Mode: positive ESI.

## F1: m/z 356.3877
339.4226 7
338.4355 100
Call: Tentative composition C23H50NO+. A better scan would help confirm this. Elutes at 71.6 min.

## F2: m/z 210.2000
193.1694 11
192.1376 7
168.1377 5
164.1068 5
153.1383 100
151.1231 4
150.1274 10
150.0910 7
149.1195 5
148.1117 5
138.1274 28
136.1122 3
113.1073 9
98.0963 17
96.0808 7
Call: Unassigned. Elutes at 71.1 min.

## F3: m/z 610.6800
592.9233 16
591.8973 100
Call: Reads as inorganic or metal-containing ion. A better scan would help confirm this. Elutes at 71.4 min.

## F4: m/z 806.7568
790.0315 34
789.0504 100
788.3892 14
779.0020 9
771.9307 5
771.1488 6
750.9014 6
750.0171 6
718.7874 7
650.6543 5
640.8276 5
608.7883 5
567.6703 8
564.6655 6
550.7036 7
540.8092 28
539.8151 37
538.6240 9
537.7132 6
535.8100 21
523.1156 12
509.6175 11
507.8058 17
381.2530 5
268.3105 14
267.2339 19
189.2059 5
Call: Tentative composition C51H100NO5+. Elutes at 71.3 min.

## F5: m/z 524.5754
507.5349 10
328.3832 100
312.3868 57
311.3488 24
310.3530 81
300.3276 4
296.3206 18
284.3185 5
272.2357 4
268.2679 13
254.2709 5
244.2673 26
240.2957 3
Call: Tentative composition C35H74NO+. Elutes at 71.6 min.

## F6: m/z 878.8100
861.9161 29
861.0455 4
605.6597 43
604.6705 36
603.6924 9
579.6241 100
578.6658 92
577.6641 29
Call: Tentative composition C55H106NO6+. What was isolated is the M+2 isotope of that ion. Elutes at 71.4 min.

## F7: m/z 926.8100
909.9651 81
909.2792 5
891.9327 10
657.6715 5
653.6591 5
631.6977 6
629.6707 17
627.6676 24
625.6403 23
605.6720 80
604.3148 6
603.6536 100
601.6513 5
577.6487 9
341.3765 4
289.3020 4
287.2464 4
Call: Composition C59H108NO6+; not identified further. A better scan would help confirm this. Elutes at 71.5 min.

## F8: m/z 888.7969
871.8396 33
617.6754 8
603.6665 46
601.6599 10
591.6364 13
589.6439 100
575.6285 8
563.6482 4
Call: Composition C56H106NO6+; not identified further. A better scan would help confirm this. Elutes at 71.1 min.

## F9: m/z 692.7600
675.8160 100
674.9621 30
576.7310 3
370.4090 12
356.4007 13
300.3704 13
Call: Reads as inorganic or metal-containing ion. A better scan would help confirm this. Elutes at 71.3 min.

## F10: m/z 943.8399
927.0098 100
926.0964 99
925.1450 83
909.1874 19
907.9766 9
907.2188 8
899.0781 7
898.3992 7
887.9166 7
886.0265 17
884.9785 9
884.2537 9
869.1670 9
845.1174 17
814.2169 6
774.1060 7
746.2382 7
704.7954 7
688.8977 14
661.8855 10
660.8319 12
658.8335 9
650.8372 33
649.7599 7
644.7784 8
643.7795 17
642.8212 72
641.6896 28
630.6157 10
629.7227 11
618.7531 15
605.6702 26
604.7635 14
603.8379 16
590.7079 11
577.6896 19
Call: Composition C59H111N2O6+; not identified further. This ion alone may not settle the call. Elutes at 71.5 min.

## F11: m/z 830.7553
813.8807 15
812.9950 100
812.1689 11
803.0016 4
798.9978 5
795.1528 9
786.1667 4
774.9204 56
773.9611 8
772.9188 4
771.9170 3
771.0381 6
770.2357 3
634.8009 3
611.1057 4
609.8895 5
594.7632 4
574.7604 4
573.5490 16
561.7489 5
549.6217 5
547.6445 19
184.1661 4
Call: Tentative composition C53H100NO5+. A better scan would help confirm this. Elutes at 71.2 min.

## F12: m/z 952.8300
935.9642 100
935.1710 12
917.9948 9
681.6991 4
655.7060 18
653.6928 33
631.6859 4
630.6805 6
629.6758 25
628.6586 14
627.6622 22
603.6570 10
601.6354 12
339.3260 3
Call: Tentative composition C61H110NO6+. Elutes at 71.2 min.

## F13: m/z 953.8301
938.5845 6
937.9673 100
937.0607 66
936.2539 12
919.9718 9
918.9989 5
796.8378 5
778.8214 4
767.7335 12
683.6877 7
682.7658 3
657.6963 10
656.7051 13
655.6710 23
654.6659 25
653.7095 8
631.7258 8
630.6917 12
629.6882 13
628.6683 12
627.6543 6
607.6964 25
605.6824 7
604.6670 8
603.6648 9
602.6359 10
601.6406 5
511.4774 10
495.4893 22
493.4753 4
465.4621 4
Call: Tentative composition C61H110NO6+. What was isolated is the M+1 isotope of that ion. Elutes at 71.2 min.

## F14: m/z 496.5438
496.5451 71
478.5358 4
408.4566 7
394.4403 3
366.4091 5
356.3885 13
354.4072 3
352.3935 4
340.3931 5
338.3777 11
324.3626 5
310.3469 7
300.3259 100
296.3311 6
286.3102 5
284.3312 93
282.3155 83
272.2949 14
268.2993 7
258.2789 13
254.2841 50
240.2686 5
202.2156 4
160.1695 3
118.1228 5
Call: Likely formula C33H70NO ([M]+, ion C33H70NO+). Elutes at 71.2 min.
Annotated peaks: 118.1228 C6H16NO+ | 240.2686 C16H34N+ | 254.2841 C17H36N+ | 258.2789 C16H36NO+ | 268.2993 C18H38N+ | 272.2949 C17H38NO+ | 282.3155 C19H40N+ | 284.3312 C19H42N+ | 286.3102 C18H40NO+ | 296.3311 C20H42N+ | 300.3259 C19H42NO+ | 310.3469 C21H44N+ | 324.3626 C22H46N+ | 338.3777 C23H48N+ | 340.3931 C23H50N+ | 352.3935 C24H50N+ | 356.3885 C23H50NO+ | 366.4091 C25H52N+ | 408.4566 C28H58N+ | 496.5451 C33H70NO+ (precursor)
Structure candidates for C33H70NO [M]+, most likely first: CCCCCCCCCCCCCCCC[N+](C)(CCO)CCCCCCCCCCCCCC (in silico), p=0.15 | 3-hydroxybutyl-methyl-di(tetradecyl)azanium, CCCCCCCCCCCCCC[N+](C)(CCCCCCCCCCCCCC)CCC(C)O, p=0.05 | CCCCCCCCCCCCCCCC[N+](C)(CCCCCCCCCCCCCC)C(C)O (in silico), p=0.04 | other, p=0.76

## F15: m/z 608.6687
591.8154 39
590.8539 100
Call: Reads as inorganic or metal-containing ion. Elutes at 71.2 min.

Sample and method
Sample origin: Homo sapiens
MS platform: LTQ Orbitrap Velos
Sample: time: 36 h; method: lipidomics LC-MS/MS positive mode, HSS T3 column, LTQ Orbitrap Velos; treatment: mock infection; material: primary human airway epithelial cells
Project: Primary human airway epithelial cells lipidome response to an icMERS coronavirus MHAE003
